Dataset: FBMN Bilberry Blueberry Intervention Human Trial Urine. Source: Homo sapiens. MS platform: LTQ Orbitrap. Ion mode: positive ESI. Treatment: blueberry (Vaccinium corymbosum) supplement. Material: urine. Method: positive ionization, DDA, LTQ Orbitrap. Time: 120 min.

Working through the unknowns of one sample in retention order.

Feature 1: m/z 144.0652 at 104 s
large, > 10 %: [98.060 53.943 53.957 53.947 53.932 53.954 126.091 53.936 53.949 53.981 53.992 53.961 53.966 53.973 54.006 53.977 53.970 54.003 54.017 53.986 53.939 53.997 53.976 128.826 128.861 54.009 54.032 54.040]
Ion formula C6H10NO3+; adduct and structure open. Some main peaks are unassigned, so the spectrum may be mixed.

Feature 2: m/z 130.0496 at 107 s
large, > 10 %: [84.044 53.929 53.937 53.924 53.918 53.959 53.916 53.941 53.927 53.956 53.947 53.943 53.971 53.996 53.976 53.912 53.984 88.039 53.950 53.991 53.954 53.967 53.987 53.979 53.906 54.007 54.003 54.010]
Ion formula C5H8NO3+; adduct and structure open. This scan alone may not settle the call. Some main peaks are unassigned, so the spectrum may be mixed.

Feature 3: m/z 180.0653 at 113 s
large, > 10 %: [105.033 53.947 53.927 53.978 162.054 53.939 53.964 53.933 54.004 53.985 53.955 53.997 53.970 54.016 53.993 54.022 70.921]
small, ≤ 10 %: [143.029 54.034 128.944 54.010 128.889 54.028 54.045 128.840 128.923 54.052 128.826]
[M+H]+ of C9H9NO3; a weak lead is Hippuric acid, O=C(O)CNC(=O)c1ccccc1 or something close to it. Some main peaks are unassigned, so the spectrum may be mixed.

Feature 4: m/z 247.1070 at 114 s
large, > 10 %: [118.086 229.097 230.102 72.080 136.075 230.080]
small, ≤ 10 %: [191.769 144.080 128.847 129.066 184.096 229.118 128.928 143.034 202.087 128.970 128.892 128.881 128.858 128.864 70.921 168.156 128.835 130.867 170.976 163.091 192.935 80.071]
Likely formula C13H14N2O3 ([M+H]+, ion C13H15N2O3+).

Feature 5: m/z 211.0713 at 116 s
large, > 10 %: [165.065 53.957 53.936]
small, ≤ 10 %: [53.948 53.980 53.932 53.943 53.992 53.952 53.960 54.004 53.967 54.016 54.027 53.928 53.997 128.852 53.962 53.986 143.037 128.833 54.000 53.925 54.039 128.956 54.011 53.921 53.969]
Likely formula C9H10N2O4 ([M+H]+, ion C9H11N2O4+). (p = 0.83).
Assigned peaks: m/z 165.065 C8H9N2O2+

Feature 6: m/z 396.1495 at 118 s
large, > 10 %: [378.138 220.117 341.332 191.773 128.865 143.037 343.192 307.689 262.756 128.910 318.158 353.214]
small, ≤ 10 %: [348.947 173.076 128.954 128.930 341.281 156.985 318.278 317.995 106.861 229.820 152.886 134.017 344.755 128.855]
Tentative composition C15H26NO11+. This scan alone may not settle the call.

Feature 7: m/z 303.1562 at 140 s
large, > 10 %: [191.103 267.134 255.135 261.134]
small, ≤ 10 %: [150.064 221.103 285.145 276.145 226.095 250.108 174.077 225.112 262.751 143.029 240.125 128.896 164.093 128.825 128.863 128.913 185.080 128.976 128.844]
Likely formula C14H18N6O2 ([M+H]+, ion C14H19N6O2+). (p = 0.88).
Possible structures for C14H18N6O2 [M+H]+ (probability): Nc1nc(NC2CC2)c2ncn(C=C3CC3(CO)CO)c2n1: 0.31; C=CCNc1nc(N)nc2c1ncn2C=C1CC1(CO)CO: 0.05; other: 0.64
Assigned peaks: m/z 174.077 C8H8N5+; m/z 191.103 C8H11N6+; m/z 221.103 C10H13N4O2+; m/z 250.108 C14H12N5+; m/z 255.135 C13H15N6+; m/z 261.134 C13H17N4O2+; m/z 267.134 C14H15N6+; m/z 276.145 C13H18N5O2+; m/z 285.145 C14H17N6O+

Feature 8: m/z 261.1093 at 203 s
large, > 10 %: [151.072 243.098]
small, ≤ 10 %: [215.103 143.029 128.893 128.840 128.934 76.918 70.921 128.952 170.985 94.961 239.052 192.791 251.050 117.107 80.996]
Losses from the precursor: H2O to 243.098.

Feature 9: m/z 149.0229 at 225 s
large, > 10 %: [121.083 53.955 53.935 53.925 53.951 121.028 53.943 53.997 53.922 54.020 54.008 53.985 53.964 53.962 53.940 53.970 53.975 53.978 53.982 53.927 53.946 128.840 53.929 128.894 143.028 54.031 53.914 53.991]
Likely inorganic or metal-containing ion. (p = 0.65)

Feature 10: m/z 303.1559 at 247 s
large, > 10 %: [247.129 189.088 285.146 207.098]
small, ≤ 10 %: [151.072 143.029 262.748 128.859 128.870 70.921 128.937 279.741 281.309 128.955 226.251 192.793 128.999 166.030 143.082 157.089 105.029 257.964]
Losses from the precursor: H2O to 285.146.

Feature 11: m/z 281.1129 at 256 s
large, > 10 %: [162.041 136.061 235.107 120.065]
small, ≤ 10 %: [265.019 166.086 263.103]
Tentative composition C13H17N2O5+.

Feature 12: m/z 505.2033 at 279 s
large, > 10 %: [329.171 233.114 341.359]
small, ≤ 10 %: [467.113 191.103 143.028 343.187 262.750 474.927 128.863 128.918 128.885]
Tentative composition C24H34NaO10+. (p = 0.81).
Assigned peaks: m/z 191.103 C10H16NaO2+; m/z 233.114 C12H18NaO3+; m/z 329.171 C18H26NaO4+

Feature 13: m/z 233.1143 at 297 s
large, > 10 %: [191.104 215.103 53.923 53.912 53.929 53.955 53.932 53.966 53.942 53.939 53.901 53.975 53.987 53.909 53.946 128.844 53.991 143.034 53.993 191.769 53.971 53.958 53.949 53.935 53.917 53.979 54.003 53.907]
Tentative composition C12H18NaO3+. This ion alone may not settle the call. Some main peaks are unassigned, so the spectrum may be mixed.

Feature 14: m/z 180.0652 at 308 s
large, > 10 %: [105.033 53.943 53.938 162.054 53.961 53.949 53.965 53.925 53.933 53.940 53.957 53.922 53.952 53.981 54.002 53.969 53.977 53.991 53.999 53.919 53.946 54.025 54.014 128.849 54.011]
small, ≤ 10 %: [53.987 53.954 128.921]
Ion formula C9H10NO3+; adduct and structure open. This scan alone may not settle the call. Some main peaks are unassigned, so the spectrum may be mixed.

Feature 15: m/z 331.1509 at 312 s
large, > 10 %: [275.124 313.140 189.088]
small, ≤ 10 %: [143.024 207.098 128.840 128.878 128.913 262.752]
Ranked ion formulas (unconfirmed): C17H24NaO5+ (score 0.20, explains 48%). Losses from the precursor: H2O to 313.140.

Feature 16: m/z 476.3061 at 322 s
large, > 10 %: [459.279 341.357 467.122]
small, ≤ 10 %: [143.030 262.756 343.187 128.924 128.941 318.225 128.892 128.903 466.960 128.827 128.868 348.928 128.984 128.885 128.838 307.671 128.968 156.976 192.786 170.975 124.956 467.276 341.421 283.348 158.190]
Losses from the precursor: NH3 to 459.279.

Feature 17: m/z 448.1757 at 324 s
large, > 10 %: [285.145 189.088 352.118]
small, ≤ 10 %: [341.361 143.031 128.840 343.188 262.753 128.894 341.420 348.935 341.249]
No annotation.

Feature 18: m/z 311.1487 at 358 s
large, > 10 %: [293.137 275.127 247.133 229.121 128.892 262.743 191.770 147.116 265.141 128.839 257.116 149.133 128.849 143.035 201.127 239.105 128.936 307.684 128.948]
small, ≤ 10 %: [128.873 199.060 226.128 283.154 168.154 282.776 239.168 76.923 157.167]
Likely formula C16H22O6 ([M+H]+, ion C16H23O6+). (p = 0.78).
Assigned peaks: m/z 147.116 C11H15+; m/z 149.133 C11H17+; m/z 199.060 C9H11O5+; m/z 201.127 C14H17O+; m/z 229.121 C15H17O2+; m/z 247.133 C15H19O3+; m/z 257.116 C16H17O3+; m/z 275.127 C16H19O4+; m/z 293.137 C16H21O5+

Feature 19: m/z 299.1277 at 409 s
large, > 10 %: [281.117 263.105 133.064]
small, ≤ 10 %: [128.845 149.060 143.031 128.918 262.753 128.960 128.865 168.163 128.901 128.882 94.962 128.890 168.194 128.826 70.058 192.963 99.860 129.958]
Likely formula C18H18O4 ([M+H]+, ion C18H19O4+). This scan alone may not settle the call. (p = 0.81).
Possible structures for C18H18O4 [M+H]+ (probability): Enterolactone, O=C1OCC(Cc2cccc(O)c2)C1Cc1cccc(O)c1: 0.19; other: 0.81
Assigned peaks: m/z 133.064 C9H9O+; m/z 149.060 C9H9O2+; m/z 263.105 C18H15O2+; m/z 281.117 C18H17O3+
